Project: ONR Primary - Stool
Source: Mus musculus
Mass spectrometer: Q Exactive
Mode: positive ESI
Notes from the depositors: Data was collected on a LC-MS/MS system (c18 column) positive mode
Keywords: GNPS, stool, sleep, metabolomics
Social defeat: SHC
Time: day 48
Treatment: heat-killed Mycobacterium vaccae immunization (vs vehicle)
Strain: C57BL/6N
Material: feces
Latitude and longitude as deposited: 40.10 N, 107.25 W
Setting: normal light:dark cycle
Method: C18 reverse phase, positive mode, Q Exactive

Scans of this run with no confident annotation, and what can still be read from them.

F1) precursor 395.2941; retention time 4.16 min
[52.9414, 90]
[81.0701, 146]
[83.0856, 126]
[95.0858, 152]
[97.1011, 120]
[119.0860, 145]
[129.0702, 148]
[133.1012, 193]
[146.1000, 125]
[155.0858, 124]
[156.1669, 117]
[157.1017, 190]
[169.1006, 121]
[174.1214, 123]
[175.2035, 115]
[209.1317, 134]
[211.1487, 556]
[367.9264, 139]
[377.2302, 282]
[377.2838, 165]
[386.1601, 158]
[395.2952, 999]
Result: Main product ions: 211.1487 C16H19+, 157.1017 C12H13+, 133.1012 C10H13+. Ion formula probably C27H39O2+. Estimated probability 0.86.
Possible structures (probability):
  Cryptogenin, CC(CO)CCC(=O)C(C)C1C(=O)CC2C3CC=C4CC(O)CCC4(C)C3CCC21C as [M+H-2H2O]+, p=0.10
  C=C1C(=CC=C2CCCC3(C)C(C(C)C=CC=C(C)C)=CCC23)CC(O)CC1O as [M+H]+, p=0.07
  C=C1C(=CC=C2CCCC3(C)C2CCC3C(C)C=CC(=O)C2CC2)CCCC1O as [M+H]+, p=0.07
  C=C1C(=CC=C2CCCC3(C)C2CCC3C(C)C=CC=C2CC2)CC(O)CC1O as [M+H]+, p=0.07
  not listed, p=0.69

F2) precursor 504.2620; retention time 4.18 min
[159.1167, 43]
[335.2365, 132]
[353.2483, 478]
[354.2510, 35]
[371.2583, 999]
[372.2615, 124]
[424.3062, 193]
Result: Peaks explained: 424.3062 C24H42NO5+, 159.1167 C12H15+. Likely formula C24H38O8S ([M+NH4]+, ion C24H42NO8S+).

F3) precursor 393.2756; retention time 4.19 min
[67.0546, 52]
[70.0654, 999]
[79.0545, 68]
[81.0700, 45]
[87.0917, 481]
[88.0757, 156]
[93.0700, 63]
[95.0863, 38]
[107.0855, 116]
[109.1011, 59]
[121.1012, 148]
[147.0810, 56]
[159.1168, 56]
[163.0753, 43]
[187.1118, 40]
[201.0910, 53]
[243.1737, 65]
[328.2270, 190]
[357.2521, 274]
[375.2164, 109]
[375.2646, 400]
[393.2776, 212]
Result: Likely formula C22H36N2O4 ([M+H]+, ion C22H37N2O4+). Estimated probability 0.84.

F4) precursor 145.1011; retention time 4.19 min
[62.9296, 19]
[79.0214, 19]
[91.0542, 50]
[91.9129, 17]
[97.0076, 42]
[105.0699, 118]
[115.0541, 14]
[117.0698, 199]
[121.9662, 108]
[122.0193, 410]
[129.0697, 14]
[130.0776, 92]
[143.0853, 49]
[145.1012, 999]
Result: Composition C11H13+; not identified further.

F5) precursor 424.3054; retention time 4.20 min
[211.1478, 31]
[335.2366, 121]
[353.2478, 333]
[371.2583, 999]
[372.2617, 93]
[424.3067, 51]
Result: [M+NH4]+ of C24H38O5; probably 3-Dehydrocholic acid, CC(CCC(=O)O)C1CCC2C3C(O)CC4CC(=O)CCC4(C)C3CC(O)C12C or a near isomer. Likely class: Steroids and steroid derivatives. Estimated probability 0.88.
Possible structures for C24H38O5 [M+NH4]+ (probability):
  3-Dehydrocholic acid, CC(CCC(=O)O)C1CCC2C3C(O)CC4CC(=O)CCC4(C)C3CC(O)C12C, p=0.39
  not listed, p=0.61

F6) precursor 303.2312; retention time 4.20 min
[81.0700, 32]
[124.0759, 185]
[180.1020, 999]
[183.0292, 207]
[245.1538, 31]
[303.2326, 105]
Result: Ion formula probably C20H31O2+. This ion alone may not settle the call. Some main peaks are unassigned, so the spectrum may be mixed.

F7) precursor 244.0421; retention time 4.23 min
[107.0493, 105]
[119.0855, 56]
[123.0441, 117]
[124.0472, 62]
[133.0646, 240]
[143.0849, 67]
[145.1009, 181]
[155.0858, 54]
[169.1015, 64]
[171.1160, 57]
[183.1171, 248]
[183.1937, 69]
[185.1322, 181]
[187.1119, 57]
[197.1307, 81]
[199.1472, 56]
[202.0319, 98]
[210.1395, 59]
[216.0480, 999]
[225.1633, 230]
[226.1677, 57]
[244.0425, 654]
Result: Likely formula C13H9NO2S ([M+H]+, ion C13H10NO2S+). This scan alone may not settle the call. Estimated probability 0.76.

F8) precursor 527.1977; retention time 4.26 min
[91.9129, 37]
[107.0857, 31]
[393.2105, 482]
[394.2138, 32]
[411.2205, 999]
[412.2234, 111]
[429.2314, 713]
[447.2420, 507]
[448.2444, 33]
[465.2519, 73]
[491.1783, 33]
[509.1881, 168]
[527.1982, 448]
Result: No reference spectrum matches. Formula: undetermined. Mass differences fit H2O to 509.1881, SO3 to 447.2420.

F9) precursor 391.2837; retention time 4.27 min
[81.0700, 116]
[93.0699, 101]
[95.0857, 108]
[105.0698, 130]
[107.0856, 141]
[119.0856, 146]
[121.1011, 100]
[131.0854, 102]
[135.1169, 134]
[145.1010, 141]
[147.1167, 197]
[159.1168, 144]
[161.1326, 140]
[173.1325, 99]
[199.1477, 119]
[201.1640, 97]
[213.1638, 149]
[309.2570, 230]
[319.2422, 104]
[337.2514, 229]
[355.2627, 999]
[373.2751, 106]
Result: Peaks explained: 355.2627 C24H35O2+, 337.2514 C24H33O+, 309.2570 C23H33+, 213.1638 C16H21+, 147.1167 C11H15+, 119.0856 C9H11+. Likely formula C24H38O4 ([M+H]+, ion C24H39O4+). Likely class: Steroids and steroid derivatives. Estimated probability 0.91.
Possible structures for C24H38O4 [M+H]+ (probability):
  Apocholic acid, CC(CCC(=O)O)C1CCC2=C3CCC4CC(O)CCC4(C)C3CC(O)C21C, p=0.30
  CC(CCC(=O)O)C1CCC2C3CCC4CCCCC4(C)C3C(=O)C(O)C12C, p=0.08
  3beta-Hydroxy-11-oxo-5beta-cholan-24-oic Acid, CC(CCC(=O)O)C1CCC2C3CCC4CC(O)CCC4(C)C3C(=O)CC12C, p=0.06
  3a,7k-chenodeoxy-cholic-acid, CC(CCC(=O)O)C1CCC2C3C(=O)CC4CC(O)CCC4(C)C3CCC12C, p=0.04
  not listed, p=0.52

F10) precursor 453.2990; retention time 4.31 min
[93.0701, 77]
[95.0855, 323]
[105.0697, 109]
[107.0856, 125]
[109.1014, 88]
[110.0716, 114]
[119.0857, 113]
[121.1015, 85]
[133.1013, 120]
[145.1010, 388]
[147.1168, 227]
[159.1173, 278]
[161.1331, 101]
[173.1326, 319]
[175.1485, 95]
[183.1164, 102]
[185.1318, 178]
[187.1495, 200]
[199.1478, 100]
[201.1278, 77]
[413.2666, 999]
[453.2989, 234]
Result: Ion formula probably C29H41O4+. This scan alone may not settle the call. Estimated probability 0.70.

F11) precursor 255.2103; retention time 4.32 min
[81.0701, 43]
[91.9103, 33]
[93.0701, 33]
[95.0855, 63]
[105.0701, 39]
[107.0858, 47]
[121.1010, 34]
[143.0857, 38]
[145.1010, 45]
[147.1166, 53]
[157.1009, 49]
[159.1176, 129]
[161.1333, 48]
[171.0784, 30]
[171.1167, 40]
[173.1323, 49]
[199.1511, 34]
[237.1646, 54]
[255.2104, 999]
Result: Fragments: 159.1176 C12H15+, 147.1166 C11H15+, 95.0855 C7H11+. Composition C19H27+; not identified further. Estimated probability 1.00.
Possible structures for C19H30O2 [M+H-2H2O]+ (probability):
  4-Androstenediol, CC12CCC(O)C=C1CCC1C2CCC2(C)C(O)CCC12, p=0.30
  CC12C=CCC1C1C(O)CC3CC(O)CCC3(C)C1CC2, p=0.11
  not listed, p=0.59

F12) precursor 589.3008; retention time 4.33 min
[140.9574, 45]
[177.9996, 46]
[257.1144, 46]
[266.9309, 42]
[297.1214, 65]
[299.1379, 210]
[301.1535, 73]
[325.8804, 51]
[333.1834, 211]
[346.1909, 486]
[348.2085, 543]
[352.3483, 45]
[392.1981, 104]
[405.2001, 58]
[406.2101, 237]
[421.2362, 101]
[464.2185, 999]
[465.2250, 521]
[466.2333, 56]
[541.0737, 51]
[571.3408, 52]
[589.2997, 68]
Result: Likely formula C33H40N4O6 ([M+H]+, ion C33H41N4O6+). Likely class: Tetrapyrroles and derivatives. Estimated probability 0.83.
Possible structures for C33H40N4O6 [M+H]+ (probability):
  CC=C1C(=CC2=NC(=Cc3[nH]c(CC4NC(=O)C(CC)=C4C)c(C)c3CCC(=O)O)C(CCC(=O)O)=C2C)NC(=O)C1C (in silico), p=0.10
  not listed, p=0.90

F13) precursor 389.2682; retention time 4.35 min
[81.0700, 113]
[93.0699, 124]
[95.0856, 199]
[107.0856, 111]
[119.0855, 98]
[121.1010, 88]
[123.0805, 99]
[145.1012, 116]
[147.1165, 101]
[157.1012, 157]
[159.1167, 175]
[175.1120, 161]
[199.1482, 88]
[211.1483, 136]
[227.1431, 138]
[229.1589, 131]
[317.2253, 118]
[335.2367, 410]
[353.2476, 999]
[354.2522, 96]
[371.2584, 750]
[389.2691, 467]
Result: [M+H-2H2O]+ of C24H40O6; probably CC(CCC(=O)O)C1CCC2C3C(O)C(O)C4CC(O)CCC4(C)C3CC(O)C12C or a near isomer. Likely class: Steroids and steroid derivatives. Estimated probability 0.83.
Possible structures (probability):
  3beta,7alpha,12alpha-Trihydroxychol-5-en-24-oic Acid, CC(CCC(=O)O)C1CCC2C3C(O)C=C4CC(O)CCC4(C)C3CC(O)C12C as [M+H-H2O]+, p=0.11
  CC(CCC(=O)O)C1CCC2C3C(O)C(O)C4CC(O)CCC4(C)C3CC(O)C12C as [M+H-2H2O]+, p=0.05
  CC(CCC(=O)O)C1CCC2C3C(=O)C(O)C4CC(O)CCC4(C)C3CCC12C as [M+H-H2O]+, p=0.04
  not listed, p=0.80

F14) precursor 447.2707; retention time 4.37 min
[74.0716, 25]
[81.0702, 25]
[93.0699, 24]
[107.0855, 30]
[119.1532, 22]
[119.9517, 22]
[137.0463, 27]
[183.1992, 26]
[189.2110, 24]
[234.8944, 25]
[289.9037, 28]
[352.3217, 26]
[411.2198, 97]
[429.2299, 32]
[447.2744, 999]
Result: Ion formula probably C24H40NaO6+. This scan alone may not settle the call.

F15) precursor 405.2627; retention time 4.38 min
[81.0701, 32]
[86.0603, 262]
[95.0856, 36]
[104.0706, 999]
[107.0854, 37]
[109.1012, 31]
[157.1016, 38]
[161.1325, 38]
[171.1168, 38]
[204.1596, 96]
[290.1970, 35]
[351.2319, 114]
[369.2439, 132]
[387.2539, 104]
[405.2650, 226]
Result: Composition C24H37O5+; not identified further. This scan alone may not settle the call. Some main peaks are unassigned, so the spectrum may be mixed.
